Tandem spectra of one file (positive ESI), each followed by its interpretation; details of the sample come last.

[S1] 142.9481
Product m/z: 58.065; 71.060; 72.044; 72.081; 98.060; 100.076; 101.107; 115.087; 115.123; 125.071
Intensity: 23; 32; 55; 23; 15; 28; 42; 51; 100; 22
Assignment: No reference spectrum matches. No confident formula. Elutes at 538 s. CE 35.

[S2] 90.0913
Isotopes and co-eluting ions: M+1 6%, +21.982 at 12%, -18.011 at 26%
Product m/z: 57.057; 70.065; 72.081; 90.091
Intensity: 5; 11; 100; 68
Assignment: [M+H]+ of C4H11NO; best candidate, uncertain: Dimethylethanolamine, CN(C)CCO. Likely class: Organonitrogen compounds. Elutes at 541 s. CE 35.
Peak assignments: 72.081 C4H10N+; 90.091 precursor
Candidates for C4H11NO [M+H]+, with the chance of each: Dimethylethanolamine, CN(C)CCO (0.67); other (0.33)

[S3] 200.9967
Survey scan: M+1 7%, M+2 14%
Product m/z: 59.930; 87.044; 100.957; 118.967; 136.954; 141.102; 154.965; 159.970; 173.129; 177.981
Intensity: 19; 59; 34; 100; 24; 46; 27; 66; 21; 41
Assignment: Likely inorganic or metal-containing ion. Elutes at 521 s. CE 35.

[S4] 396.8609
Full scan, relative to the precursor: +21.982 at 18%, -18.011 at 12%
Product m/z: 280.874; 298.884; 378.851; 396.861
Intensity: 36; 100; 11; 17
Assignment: Likely inorganic or metal-containing ion. Elutes at 527 s. CE 35.

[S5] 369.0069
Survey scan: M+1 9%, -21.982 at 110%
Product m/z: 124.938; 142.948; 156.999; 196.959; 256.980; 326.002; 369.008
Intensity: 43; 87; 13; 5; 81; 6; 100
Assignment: Likely inorganic or metal-containing ion. Elutes at 519 s. CE 35.

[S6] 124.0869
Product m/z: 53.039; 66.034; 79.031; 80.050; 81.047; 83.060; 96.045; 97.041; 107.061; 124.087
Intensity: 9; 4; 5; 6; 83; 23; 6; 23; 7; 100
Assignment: Ion C6H10N3+, likely [M+H]+ of C6H9N3; structure open. The spectrum may be mixed. Elutes at 543 s. CE 35.

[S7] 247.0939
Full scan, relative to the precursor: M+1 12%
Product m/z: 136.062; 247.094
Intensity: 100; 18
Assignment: Composition C10H11N6O2+; not identified further. This scan alone may not settle the call. Elutes at 514 s. CE 35.
Peak assignments: 136.062 C5H6N5+; 247.094 precursor
Candidates for C10H10N6O2 [M+H]+, with the chance of each: Nc1ncnc2c1ncn2C1CCC(=O)NC1=O (in silico) (0.08); O=C1CCC(C(=O)Nc2ncnc3nc[nH]c23)N1 (in silico) (0.04); other (0.88)

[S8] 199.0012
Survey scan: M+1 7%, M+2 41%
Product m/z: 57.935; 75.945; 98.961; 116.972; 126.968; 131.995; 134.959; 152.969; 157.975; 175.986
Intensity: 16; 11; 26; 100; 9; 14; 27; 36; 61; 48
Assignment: Likely inorganic or metal-containing ion. Elutes at 519 s. CE 35.

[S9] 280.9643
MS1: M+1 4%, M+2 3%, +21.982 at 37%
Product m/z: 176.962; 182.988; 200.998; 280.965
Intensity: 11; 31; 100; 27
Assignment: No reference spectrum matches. Formula candidates: C4H11O8P2S+ (100% of fragment height). If right, neutral C4H10O8P2S, [M+H]+. Assuming C4H11O8P2S+: fragment formulas: 200.998 C4H10O5PS+, 182.988 C4H8O4PS+. Precursor loses HPO3 to 200.998, H3PO4 to 182.988. Elutes at 530 s. CE 35.

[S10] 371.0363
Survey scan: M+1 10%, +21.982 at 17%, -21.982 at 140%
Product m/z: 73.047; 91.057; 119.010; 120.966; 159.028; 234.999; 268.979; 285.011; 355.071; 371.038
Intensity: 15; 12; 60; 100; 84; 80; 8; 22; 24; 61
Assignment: Composition C10H13N4NaO8P+; not identified further. Elutes at 524 s. CE 35.

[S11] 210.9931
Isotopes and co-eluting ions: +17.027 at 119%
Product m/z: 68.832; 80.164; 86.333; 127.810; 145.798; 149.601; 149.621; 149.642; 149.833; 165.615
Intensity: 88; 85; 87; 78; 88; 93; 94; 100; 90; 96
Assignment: Likely inorganic or metal-containing ion. This scan alone may not settle the call. Elutes at 516 s. CE 35.

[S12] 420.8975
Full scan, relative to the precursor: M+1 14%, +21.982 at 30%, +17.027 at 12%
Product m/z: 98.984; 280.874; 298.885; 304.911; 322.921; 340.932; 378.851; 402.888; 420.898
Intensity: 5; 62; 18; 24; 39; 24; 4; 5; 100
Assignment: Likely inorganic or metal-containing ion. Elutes at 528 s. CE 35.

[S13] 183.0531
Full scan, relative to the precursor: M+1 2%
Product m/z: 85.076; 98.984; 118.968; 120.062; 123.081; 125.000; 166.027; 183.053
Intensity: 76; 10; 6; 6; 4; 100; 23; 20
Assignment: Ion C6H12KN2O2+, likely [M+K]+ of C6H12N2O2; structure open. This ion alone may not settle the call. Elutes at 539 s. CE 35.
Peak assignments: 85.076 C4H9N2+; 98.984 C2H4KO2+; 125.000 C4H6KO2+; 166.027 C6H9KNO2+; 183.053 precursor

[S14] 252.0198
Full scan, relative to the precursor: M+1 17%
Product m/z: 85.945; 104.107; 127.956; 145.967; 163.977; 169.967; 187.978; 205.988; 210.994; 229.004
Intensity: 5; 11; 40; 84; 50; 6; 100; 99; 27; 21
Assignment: Likely inorganic or metal-containing ion. Elutes at 514 s. CE 35.

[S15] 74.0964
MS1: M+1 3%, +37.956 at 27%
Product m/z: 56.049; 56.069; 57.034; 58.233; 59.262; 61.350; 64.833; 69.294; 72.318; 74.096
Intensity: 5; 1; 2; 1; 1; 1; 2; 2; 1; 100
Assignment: Composition C4H12N+; not identified further. May be an in-source fragment. Elutes at 540 s. CE 35.

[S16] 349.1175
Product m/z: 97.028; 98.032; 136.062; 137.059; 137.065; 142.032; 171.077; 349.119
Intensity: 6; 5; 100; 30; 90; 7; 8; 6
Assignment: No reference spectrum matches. No confident formula. By mass alone: 171.077 C7H11N2O3+, 136.062 C5H6N5+, 97.028 C5H5O2+. The spectrum may be mixed. Elutes at 511 s. CE 35.

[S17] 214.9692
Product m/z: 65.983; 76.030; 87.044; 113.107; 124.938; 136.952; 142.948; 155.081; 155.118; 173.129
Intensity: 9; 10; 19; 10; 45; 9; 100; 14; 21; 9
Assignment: Likely inorganic or metal-containing ion. Elutes at 508 s. CE 35.

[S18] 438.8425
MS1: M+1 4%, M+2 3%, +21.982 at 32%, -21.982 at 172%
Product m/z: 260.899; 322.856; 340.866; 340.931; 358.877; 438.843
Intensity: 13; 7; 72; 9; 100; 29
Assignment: Likely inorganic or metal-containing ion. Elutes at 526 s. CE 35.

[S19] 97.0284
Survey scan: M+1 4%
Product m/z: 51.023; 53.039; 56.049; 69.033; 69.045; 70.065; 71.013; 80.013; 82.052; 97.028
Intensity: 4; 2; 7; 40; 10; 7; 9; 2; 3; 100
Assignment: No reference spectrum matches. No confident formula. Precursor loses CO to 69.033. By mass alone: 71.013 C3H3O2+, 69.033 C4H5O+, 53.039 C4H5+, 51.023 C4H3+. Elutes at 544 s. CE 35.

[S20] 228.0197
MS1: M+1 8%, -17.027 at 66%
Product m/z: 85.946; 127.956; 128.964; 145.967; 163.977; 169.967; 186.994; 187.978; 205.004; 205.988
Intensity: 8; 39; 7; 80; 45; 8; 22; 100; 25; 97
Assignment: Likely inorganic or metal-containing ion. Elutes at 512 s. CE 35.

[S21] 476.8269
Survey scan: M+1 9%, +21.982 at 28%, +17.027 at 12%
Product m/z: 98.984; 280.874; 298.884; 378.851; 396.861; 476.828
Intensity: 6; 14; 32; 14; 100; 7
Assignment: Likely inorganic or metal-containing ion. Elutes at 529 s. CE 35.

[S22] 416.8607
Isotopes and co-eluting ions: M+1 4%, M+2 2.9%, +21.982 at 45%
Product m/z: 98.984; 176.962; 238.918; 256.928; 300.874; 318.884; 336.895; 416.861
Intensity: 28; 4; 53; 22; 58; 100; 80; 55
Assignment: Likely inorganic or metal-containing ion. Elutes at 526 s. CE 35.

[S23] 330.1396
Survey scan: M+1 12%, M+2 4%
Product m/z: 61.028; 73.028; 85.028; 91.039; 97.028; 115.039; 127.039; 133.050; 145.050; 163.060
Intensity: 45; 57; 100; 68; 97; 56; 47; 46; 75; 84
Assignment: [M+NH4]+ of C11H20O10; a weak lead is Glcp-(1<->1)-Xylp, OCC1OC(OC2OCC(O)C(O)C2O)C(O)C(O)C1O or something close to it. Likely class: Organooxygen compounds. Elutes at 543 s. CE 35.
Peak assignments: 61.028 C2H5O2+; 73.028 C3H5O2+; 85.028 C4H5O2+; 91.039 C3H7O3+; 97.028 C5H5O2+; 115.039 C5H7O3+; 127.039 C6H7O3+; 133.050 C5H9O4+; 145.050 C6H9O4+; 163.060 C6H11O5+
Candidates for C11H20O10 [M+NH4]+, with the chance of each: Vicianose, OC1COC(OCC2OC(O)C(O)C(O)C2O)C(O)C1O (0.14); Glcp-(1<->1)-Xylp, OCC1OC(OC2OCC(O)C(O)C2O)C(O)C(O)C1O (0.07); Galactose-beta-1,4-xylose, OCC1OC(OC2COC(O)C(O)C2O)C(O)C(O)C1O (0.07); sambubiose, OCC1OC(O)C(OC2OCC(O)C(O)C2O)C(O)C1O (0.04); beta-Gal-(1->3)-Ara, OCC1OC(OC2C(O)COC(O)C2O)C(O)C(O)C1O (0.04); other (0.64)

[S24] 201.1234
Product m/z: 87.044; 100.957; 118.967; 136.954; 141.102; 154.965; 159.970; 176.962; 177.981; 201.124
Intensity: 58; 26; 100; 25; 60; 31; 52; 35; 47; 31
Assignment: Tentative composition C9H17N2O3+. Much of the strong signal is not assigned to this ion. The spectrum may be mixed. Elutes at 539 s. CE 35.

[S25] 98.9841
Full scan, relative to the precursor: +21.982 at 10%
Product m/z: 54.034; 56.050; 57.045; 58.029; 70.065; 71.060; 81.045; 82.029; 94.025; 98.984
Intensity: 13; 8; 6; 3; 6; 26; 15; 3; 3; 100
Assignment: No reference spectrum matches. No confident formula. Elutes at 529 s. CE 35.

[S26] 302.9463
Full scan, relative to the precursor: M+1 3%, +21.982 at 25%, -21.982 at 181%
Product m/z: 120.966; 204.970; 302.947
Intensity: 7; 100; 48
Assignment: Likely inorganic or metal-containing ion. This scan alone may not settle the call. Elutes at 526 s. CE 35.

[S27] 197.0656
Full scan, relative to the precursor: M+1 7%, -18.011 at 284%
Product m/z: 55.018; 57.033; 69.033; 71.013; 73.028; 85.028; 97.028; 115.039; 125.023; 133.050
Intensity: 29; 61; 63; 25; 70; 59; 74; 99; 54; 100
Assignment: [M+H]+ of C6H12O7; probably Gluconic acid, O=C(O)C(O)C(O)C(O)C(O)CO or a near isomer. Likely class: Organooxygen compounds. Elutes at 542 s. CE 35.
Peak assignments: 55.018 C3H3O+; 57.033 C3H5O+; 69.033 C4H5O+; 71.013 C3H3O2+; 73.028 C3H5O2+; 85.028 C4H5O2+; 97.028 C5H5O2+; 115.039 C5H7O3+; 125.023 C6H5O3+; 133.050 C5H9O4+
Candidates for C6H12O7 [M+H]+, with the chance of each: Gluconic acid, O=C(O)C(O)C(O)C(O)C(O)CO (0.83); other (0.17)

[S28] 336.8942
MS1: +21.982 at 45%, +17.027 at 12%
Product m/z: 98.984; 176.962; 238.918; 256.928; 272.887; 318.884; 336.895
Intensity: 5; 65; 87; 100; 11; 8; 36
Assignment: Likely inorganic or metal-containing ion. Elutes at 527 s. CE 35.

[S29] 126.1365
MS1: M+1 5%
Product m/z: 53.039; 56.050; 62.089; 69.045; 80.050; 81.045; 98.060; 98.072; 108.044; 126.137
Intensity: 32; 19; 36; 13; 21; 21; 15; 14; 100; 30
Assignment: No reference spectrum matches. No confident formula. Elutes at 528 s. CE 35.

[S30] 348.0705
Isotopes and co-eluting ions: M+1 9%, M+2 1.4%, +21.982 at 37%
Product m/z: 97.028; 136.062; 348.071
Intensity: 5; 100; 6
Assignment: [M+H]+ of C10H14N5O7P; a weak lead is adenosine 5'-monophosphate, Nc1ncnc2c1ncn2C1OC(COP(=O)(O)O)C(O)C1O or something close to it. This scan alone may not settle the call. Elutes at 509 s. CE 35.
Peak assignments: 97.028 C5H5O2+; 136.062 C5H6N5+; 348.071 precursor
Candidates, with the chance of each: adenosine 5'-monophosphate, Nc1ncnc2c1ncn2C1OC(COP(=O)(O)O)C(O)C1O as [M+H]+ (0.37); 2'-Adenylic acid, Nc1ncnc2c1ncn2C1OC(CO)C(O)C1OP(=O)(O)O as [M+H]+ (0.10); 3'-AMP, Nc1ncnc2c1ncn2C1OC(CO)C(OP(=O)(O)O)C1O as [M+H]+ (0.04); Nc1ncnc2c1ncn2C1OC(CO)C(O[P+](O)(O)O)C1O as [M]+ (0.03); Alpha-adenosine monophosphate, Nc1ncnc2ncn(C3OC(COP(=O)(O)O)C(O)C3O)c12 as [M+H]+ (0.03); other (0.43)

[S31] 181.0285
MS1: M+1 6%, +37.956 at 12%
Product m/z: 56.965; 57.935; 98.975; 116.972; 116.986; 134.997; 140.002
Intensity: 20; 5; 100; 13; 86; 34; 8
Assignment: Likely inorganic or metal-containing ion. Elutes at 510 s. CE 35.

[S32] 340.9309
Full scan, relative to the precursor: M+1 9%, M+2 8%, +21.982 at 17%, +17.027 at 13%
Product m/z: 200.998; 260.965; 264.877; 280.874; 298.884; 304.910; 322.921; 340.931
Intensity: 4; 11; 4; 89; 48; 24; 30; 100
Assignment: Likely inorganic or metal-containing ion. Elutes at 530 s. CE 35.

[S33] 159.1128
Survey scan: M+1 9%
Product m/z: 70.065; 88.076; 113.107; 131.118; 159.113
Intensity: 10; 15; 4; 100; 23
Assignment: Likely 4-(2-hydroxyethyl)piperazine-1-carbaldehyde, O=CN1CCN(CCO)CC1 (C7H14N2O2, [M+H]+). Elutes at 540 s. CE 35.
Peak assignments: 70.065 C4H8N+; 88.076 C4H10NO+; 113.107 C6H13N2+; 131.118 C6H15N2O+; 159.113 precursor
Candidates for C7H14N2O2 [M+H]+, with the chance of each: 4-(2-hydroxyethyl)piperazine-1-carbaldehyde, O=CN1CCN(CCO)CC1 (0.74); 1-(2-hydroxyethyl)-3-methylpiperazin-2-one, CC1NCCN(CCO)C1=O (0.03); other (0.23)

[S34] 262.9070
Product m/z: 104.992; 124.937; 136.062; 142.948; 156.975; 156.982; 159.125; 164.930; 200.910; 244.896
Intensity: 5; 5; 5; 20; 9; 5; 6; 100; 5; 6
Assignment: Likely inorganic or metal-containing ion. Elutes at 522 s. CE 35.

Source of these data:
Source: Homo sapiens
MS platform: Thermo Orbitrap Fusion Lumos Tribrid
Material: pre-infusion CD19 CAR-T cells
Method: HILIC positive mode
Clinical group: leukemia
This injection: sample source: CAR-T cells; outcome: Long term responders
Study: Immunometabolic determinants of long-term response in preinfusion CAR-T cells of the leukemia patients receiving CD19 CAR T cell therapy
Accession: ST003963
